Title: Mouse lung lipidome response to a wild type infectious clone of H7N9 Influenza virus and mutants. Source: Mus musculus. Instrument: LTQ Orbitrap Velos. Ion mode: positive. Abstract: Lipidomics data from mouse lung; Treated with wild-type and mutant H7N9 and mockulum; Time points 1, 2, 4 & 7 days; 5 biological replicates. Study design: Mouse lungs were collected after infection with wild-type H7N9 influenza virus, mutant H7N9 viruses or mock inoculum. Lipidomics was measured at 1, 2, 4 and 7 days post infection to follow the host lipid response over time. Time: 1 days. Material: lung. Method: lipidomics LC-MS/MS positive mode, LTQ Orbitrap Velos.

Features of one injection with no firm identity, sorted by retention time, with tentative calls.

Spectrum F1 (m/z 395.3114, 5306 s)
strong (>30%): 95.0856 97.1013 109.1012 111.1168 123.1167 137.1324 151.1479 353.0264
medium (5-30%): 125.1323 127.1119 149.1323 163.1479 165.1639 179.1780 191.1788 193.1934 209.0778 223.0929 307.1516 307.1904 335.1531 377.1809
By mass alone: 165.1639 C12H21+, 163.1479 C12H19+, 151.1479 C11H19+, 149.1323 C11H17+, 137.1324 C10H17+, 127.1119 C8H15O+, 125.1323 C9H17+, 123.1167 C9H15+, 111.1168 C8H15+, 109.1012 C8H13+, 97.1013 C7H13+, 95.0856 C7H11+. No formula scored well. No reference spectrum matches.

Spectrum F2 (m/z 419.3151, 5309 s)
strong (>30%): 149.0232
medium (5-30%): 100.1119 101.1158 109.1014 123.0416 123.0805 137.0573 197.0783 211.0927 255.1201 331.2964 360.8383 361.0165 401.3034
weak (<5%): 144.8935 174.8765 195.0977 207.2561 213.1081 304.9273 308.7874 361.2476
[M+H]+ of C26H42O4; a weak lead is Diisononyl phthalate, CC(C)CCCCCCOC(=O)c1ccccc1C(=O)OCCCCCCC(C)C or something close to it. (p = 0.55).
Peak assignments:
109.1014 C8H13+
123.0805 C8H11O+
149.0232 C8H5O3+
401.3034 C26H41O3+ (loss of H2O)
Candidates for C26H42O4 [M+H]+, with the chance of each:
0.50 Diisononyl phthalate, CC(C)CCCCCCOC(=O)c1ccccc1C(=O)OCCCCCCC(C)C
0.50 other

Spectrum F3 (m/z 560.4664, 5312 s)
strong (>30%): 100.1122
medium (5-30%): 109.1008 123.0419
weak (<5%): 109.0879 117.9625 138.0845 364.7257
Best ion formula, uncertain: C35H62NO4+. This scan alone may not settle the call. (p = 0.74).
Peak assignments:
100.1122 C6H14N+
109.1008 C8H13+

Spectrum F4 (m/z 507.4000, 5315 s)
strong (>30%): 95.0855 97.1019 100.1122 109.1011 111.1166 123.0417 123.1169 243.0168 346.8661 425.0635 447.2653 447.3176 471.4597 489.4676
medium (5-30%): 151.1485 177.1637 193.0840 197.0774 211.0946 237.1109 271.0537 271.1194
By mass alone: 151.1485 C11H19+, 123.1169 C9H15+, 111.1166 C8H15+, 109.1011 C8H13+, 100.1122 C6H14N+, 97.1019 C7H13+, 95.0855 C7H11+. No formula scored well. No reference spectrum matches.

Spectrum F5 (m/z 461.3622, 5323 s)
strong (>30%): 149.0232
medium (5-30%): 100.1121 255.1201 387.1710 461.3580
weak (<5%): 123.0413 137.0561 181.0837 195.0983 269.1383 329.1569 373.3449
Likely formula C29H48O4 ([M+H]+, ion C29H49O4+). Likely class: Benzene and substituted derivatives. This scan alone may not settle the call. (p = 0.75).
Peak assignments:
149.0232 C8H5O3+
461.3580 C29H49O4+ (precursor)
Candidates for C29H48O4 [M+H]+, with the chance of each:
0.15 1-O-decyl 2-O-undecyl benzene-1,2-dicarboxylate, CCCCCCCCCCCOC(=O)c1ccccc1C(=O)OCCCCCCCCCC
0.05 2-henicosoxycarbonylbenzoic acid, CCCCCCCCCCCCCCCCCCCCCOC(=O)c1ccccc1C(=O)O
0.80 other

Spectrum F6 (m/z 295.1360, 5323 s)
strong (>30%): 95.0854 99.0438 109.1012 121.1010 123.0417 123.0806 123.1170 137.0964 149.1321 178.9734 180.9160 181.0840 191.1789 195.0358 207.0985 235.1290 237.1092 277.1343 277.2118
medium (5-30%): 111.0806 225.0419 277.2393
By mass alone: 149.1321 C11H17+, 137.0964 C9H13O+, 123.1170 C9H15+, 123.0806 C8H11O+, 121.1010 C9H13+, 111.0806 C7H11O+, 109.1012 C8H13+, 95.0854 C7H11+. No formula scored well. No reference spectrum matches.

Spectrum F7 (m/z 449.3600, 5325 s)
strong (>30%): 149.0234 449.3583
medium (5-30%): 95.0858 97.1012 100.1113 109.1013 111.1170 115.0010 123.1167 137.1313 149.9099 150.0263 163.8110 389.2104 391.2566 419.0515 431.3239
By mass alone: 123.1167 C9H15+, 111.1170 C8H15+, 109.1013 C8H13+, 100.1113 C6H14N+, 97.1012 C7H13+, 95.0858 C7H11+. No formula scored well. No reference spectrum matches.

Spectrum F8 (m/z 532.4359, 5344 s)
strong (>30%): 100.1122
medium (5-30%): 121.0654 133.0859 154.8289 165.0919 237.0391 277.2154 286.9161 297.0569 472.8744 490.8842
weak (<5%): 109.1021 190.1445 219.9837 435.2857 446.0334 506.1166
Best ion formula, uncertain: C33H58NO4+. This scan alone may not settle the call. (p = 0.77).
Peak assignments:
100.1122 C6H14N+
109.1021 C8H13+
121.0654 C8H9O+
165.0919 C10H13O2+
190.1445 C9H20NO3+
277.2154 C18H29O2+

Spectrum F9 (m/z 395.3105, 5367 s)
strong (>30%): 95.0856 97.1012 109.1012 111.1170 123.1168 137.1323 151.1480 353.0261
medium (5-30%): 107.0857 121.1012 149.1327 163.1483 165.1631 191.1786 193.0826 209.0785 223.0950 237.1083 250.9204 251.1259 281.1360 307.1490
By mass alone: 165.1631 C12H21+, 163.1483 C12H19+, 151.1480 C11H19+, 149.1327 C11H17+, 137.1323 C10H17+, 123.1168 C9H15+, 121.1012 C9H13+, 111.1170 C8H15+, 109.1012 C8H13+, 107.0857 C8H11+, 97.1012 C7H13+, 95.0856 C7H11+. Formula candidates: C19H43N2O6+, score 0.08. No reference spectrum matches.

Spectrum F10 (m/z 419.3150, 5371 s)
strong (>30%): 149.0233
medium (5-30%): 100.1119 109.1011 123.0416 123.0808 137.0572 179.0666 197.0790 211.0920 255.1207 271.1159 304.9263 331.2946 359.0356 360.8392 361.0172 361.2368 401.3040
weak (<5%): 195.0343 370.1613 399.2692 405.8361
[M+H]+ of C26H42O4; a weak lead is Diisononyl phthalate, CC(C)CCCCCCOC(=O)c1ccccc1C(=O)OCCCCCCC(C)C or something close to it. (p = 0.55).
Peak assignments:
109.1011 C8H13+
123.0808 C8H11O+
149.0233 C8H5O3+
361.2368 C22H33O4+ (loss of C4H10)
401.3040 C26H41O3+ (loss of H2O)
Candidates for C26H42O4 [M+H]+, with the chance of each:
0.50 Diisononyl phthalate, CC(C)CCCCCCOC(=O)c1ccccc1C(=O)OCCCCCCC(C)C
0.50 other

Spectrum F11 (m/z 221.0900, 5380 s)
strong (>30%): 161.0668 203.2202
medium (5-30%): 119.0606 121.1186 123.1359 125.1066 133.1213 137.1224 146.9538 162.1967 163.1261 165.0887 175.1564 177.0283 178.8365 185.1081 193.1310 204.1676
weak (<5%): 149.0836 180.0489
By mass alone: 125.1066 C7H13N2+. No formula scored well. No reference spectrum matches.

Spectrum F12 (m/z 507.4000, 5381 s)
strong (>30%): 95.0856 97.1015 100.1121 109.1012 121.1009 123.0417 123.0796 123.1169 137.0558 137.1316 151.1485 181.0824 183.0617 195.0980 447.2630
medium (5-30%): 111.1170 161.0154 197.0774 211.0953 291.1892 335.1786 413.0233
By mass alone: 151.1485 C11H19+, 123.1169 C9H15+, 121.1009 C9H13+, 111.1170 C8H15+, 109.1012 C8H13+, 100.1121 C6H14N+, 97.1015 C7H13+, 95.0856 C7H11+. No formula scored well. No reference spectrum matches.

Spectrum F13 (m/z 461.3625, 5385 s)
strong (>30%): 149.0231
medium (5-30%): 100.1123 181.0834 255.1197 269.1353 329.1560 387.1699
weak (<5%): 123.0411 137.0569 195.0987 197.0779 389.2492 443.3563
Likely formula C29H48O4 ([M+H]+, ion C29H49O4+). Likely class: Benzene and substituted derivatives. This scan alone may not settle the call. (p = 0.86).
Peak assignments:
149.0231 C8H5O3+
Candidates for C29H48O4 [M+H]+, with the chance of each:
0.13 1-O-decyl 2-O-undecyl benzene-1,2-dicarboxylate, CCCCCCCCCCCOC(=O)c1ccccc1C(=O)OCCCCCCCCCC
0.08 2-henicosoxycarbonylbenzoic acid, CCCCCCCCCCCCCCCCCCCCCOC(=O)c1ccccc1C(=O)O
0.79 other

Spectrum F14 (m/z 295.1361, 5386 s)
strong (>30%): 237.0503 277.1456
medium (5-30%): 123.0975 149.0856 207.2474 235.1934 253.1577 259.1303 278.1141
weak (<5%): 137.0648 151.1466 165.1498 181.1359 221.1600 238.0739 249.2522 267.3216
Reads as siloxane background ion. This scan alone may not settle the call. (p = 0.93)

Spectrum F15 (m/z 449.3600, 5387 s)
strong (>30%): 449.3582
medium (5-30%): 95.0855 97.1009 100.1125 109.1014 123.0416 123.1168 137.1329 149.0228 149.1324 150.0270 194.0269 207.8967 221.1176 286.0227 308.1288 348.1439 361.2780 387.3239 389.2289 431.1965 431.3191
By mass alone: 149.1324 C11H17+, 137.1329 C10H17+, 123.1168 C9H15+, 109.1014 C8H13+, 100.1125 C6H14N+, 97.1009 C7H13+, 95.0855 C7H11+. No formula scored well. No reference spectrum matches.

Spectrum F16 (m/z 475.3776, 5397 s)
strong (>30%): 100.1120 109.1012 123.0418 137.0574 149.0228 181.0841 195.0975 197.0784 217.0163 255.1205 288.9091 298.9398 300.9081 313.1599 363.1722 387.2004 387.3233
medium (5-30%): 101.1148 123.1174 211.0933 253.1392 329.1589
Best ion formula, uncertain: C30H51O4+. Another ion of the same compound would help confirm this.

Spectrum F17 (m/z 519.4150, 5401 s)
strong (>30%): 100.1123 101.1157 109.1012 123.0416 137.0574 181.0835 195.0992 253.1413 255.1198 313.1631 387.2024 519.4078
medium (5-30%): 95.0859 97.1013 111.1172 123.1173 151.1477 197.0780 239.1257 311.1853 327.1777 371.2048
By mass alone: 151.1477 C11H19+, 123.1173 C9H15+, 111.1172 C8H15+, 109.1012 C8H13+, 100.1123 C6H14N+, 97.1013 C7H13+, 95.0859 C7H11+. No formula scored well. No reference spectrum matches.

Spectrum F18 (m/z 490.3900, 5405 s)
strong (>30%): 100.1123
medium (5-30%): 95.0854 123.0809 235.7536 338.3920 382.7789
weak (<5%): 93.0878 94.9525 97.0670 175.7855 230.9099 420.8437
Best ion formula, uncertain: C30H52NO4+. This scan alone may not settle the call. (p = 0.74).
Peak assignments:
95.0854 C7H11+
100.1123 C6H14N+
123.0809 C8H11O+

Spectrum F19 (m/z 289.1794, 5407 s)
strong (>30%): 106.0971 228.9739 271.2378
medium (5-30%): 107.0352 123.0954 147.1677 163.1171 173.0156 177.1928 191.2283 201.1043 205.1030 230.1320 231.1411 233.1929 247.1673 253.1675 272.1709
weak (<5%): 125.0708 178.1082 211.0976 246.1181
By mass alone: 106.0971 C3H12N3O+. No formula scored well. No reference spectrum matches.
